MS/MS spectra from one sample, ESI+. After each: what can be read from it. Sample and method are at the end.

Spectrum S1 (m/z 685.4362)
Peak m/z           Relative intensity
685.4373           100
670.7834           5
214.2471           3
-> Tentative composition C42H63NaO4P+. This ion alone may not settle the call. Elutes at 710 s.

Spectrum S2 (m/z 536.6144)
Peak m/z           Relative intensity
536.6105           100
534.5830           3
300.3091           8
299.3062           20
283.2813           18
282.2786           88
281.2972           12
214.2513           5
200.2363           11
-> Tentative composition C37H78N+. Much of the strong signal is not assigned to this ion. Elutes at 717 s.

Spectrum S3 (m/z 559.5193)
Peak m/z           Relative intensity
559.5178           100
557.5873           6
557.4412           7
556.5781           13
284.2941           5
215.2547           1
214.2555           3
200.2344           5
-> Ion formula C34H68N2NaO2+; adduct and structure open. This ion alone may not settle the call. Elutes at 718 s.

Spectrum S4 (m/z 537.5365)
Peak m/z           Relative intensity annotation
537.5328           4                  precursor
300.3109           7
299.3066           26                 C18H39N2O+
284.2924           2
283.2822           17
282.2796           100                C18H36NO+
281.2952           12                 C18H37N2+
270.3176           2
200.2393           5
-> [M+H]+ of C34H68N2O2; a weak lead is N-[2-(hexadecanoylamino)ethyl]hexadecanamide, CCCCCCCCCCCCCCCC(=O)NCCNC(=O)CCCCCCCCCCCCCCC or something close to it. Class: Fatty Acyls. Elutes at 720 s.
Candidates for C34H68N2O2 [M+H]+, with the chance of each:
  N-[2-(hexadecanoylamino)ethyl]hexadecanamide, CCCCCCCCCCCCCCCC(=O)NCCNC(=O)CCCCCCCCCCCCCCC: 0.68
  something else: 0.32

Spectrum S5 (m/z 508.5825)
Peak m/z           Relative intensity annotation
508.5816           100                precursor
240.2698           6                  C16H34N+
200.2377           6                  C13H30N+
-> Tentative composition C35H74N+. Elutes at 733 s.

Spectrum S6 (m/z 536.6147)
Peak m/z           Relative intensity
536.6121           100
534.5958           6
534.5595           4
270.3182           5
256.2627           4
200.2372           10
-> Tentative composition C37H78N+. Elutes at 772 s.

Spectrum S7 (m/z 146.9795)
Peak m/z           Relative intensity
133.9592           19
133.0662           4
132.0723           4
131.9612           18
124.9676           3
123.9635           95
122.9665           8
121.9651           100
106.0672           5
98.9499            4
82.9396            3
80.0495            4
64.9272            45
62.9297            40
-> Likely inorganic or metal-containing ion. Elutes at 788 s.

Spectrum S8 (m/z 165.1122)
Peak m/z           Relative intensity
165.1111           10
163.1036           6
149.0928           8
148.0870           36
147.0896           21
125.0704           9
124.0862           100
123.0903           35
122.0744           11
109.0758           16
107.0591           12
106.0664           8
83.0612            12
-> By mass alone: 124.0862 C6H10N3+, 109.0758 C6H9N2+, 83.0612 C4H7N2+. Elutes at 788 s.

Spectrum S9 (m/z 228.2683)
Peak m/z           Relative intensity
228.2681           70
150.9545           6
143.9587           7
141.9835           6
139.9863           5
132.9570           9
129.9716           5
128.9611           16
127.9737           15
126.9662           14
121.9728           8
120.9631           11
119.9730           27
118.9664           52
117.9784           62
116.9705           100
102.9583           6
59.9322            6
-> Likely inorganic or metal-containing ion. Elutes at 795 s.

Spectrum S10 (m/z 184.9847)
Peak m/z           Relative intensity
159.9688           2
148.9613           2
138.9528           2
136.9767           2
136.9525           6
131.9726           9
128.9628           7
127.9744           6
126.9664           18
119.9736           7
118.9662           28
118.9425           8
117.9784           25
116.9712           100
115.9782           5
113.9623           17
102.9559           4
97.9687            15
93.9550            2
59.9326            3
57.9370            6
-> Likely inorganic or metal-containing ion. Elutes at 796 s.

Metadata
Instrument: maXis
Run details: method: C18 RP-UHPLC, positive mode, maXis Impact; run type: blank
Title: GFOP - Food - Plate8 normalLQ
Keywords: Global FoodOmics, GFOP, food, beverage, liquid, metabolome
